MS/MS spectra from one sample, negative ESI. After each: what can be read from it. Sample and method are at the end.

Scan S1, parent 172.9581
strong (>30%): 154.948 [C2H3O4S2- loss of H2O] 76.970 [CHO2S- loss of CH4O3S]
medium (5-30%): 130.856
Call: Ion formula probably C2H5O5S2-. The spectrum may be mixed. tR 504 s. CE 77.

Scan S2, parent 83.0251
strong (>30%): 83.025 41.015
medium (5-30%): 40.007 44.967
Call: Ion formula probably C3H3N2O-. tR 510 s. CE 77.
Structure candidates for C3H4N2O [M-H]-, most likely first: 1,3-Dihydroimidazol-2-one, O=c1[nH]cc[nH]1, p=0.09; Cyanoacetamide, N#CCC(N)=O, p=0.03; other, p=0.88

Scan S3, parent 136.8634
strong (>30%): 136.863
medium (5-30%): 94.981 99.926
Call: Reads as inorganic or metal-containing ion. This scan alone may not settle the call. The spectrum may be mixed. tR 512 s. CE 77.

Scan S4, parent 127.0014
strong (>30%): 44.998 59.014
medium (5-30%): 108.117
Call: Likely salt cluster ion: C3H4O4Na-. This scan alone may not settle the call. tR 499 s. CE 77.

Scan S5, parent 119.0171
strong (>30%): 119.017 [C4H7O2S- (precursor)] 76.970 [CHO2S- loss of C3H6]
medium (5-30%): 60.975 [CHOS- loss of C3H6O] 101.007 [C4H5OS- loss of H2O] 58.081
Call: Ion formula probably C4H7O2S-. Likely class: Sulfonyls. The spectrum may be mixed. tR 512 s. CE 77.

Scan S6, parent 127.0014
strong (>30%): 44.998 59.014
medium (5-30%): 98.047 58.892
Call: Likely salt cluster ion: C3H4O4Na-. tR 509 s. CE 77.

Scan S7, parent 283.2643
strong (>30%): 283.265 [C18H35O2- (precursor)] 59.014 [C2H3O2-] 201.027
medium (5-30%): 183.233
Call: Ion C18H35O2-, likely [M-H]- of C18H36O2; structure open. The spectrum may be mixed. tR 508 s. CE 77.
Structure candidates for C18H36O2 [M-H]-, most likely first: Palmityl acetate, CCCCCCCCCCCCCCCCOC(C)=O, p=0.25; other, p=0.75

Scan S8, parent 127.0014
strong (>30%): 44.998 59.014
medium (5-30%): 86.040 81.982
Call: Likely salt cluster ion: C3H4O4Na-. tR 505 s. CE 77.

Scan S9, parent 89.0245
strong (>30%): 89.025 [C3H5O3- (precursor)] 43.019 [C2H3O- loss of CH2O2]
medium (5-30%): 41.003 [C2HO- loss of CH4O2] 45.969
Call: Ion formula probably C3H5O3-. tR 499 s. CE 77.

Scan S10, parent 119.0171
strong (>30%): 119.017 [C4H7O2S- (precursor)] 76.970 [CHO2S- loss of C3H6]
medium (5-30%): 101.007 [C4H5OS- loss of H2O] 60.975 [CHOS- loss of C3H6O] 111.947 75.929
Call: Ion C4H7O2S-, likely [M-H]- of C4H8O2S; structure open. tR 501 s. CE 77.
Structure candidates for C4H8O2S [M-H]-, most likely first: 4-sulfanylbutanoic acid, O=C(O)CCCS, p=0.25; other, p=0.75

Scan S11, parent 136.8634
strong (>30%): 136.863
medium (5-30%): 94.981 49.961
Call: Reads as inorganic or metal-containing ion. This scan alone may not settle the call. The spectrum may be mixed. tR 508 s. CE 77.

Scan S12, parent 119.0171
strong (>30%): 119.017 [C4H7O2S- (precursor)] 76.970 [CHO2S- loss of C3H6]
medium (5-30%): 60.975 [CHOS- loss of C3H6O] 84.966 42.978
Call: The ion is C4H7O2S-. This scan alone may not settle the call. tR 504 s. CE 77.
Structure candidates for C4H8O2S [M-H]-, most likely first: 4-sulfanylbutanoic acid, O=C(O)CCCS, p=0.22; other, p=0.78

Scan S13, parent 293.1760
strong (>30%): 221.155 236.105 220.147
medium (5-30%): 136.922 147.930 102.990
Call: Ranked ion formulas (unconfirmed): C17H25O4- (73% of fragment height). tR 500 s. CE 77.

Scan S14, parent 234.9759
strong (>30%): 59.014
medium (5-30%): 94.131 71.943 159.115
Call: Reads as inorganic or metal-containing ion. This scan alone may not settle the call. tR 506 s. CE 77.

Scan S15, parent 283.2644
strong (>30%): 283.265 [C18H35O2- (precursor)] 59.014 [C2H3O2-] 201.027
medium (5-30%): 166.163
Call: Ion formula probably C18H35O2-. The spectrum may be mixed. tR 501 s. CE 77.
Structure candidates for C18H36O2 [M-H]-, most likely first: Palmityl acetate, CCCCCCCCCCCCCCCCOC(C)=O, p=0.25; other, p=0.75

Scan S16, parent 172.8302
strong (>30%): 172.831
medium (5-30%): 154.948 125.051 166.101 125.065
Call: Reads as inorganic or metal-containing ion. This scan alone may not settle the call. tR 503 s. CE 77.

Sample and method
Acquired on: Thermo Orbitrap Exploris 240
Run type: blank
Sample: material: Bacterial cells
Title: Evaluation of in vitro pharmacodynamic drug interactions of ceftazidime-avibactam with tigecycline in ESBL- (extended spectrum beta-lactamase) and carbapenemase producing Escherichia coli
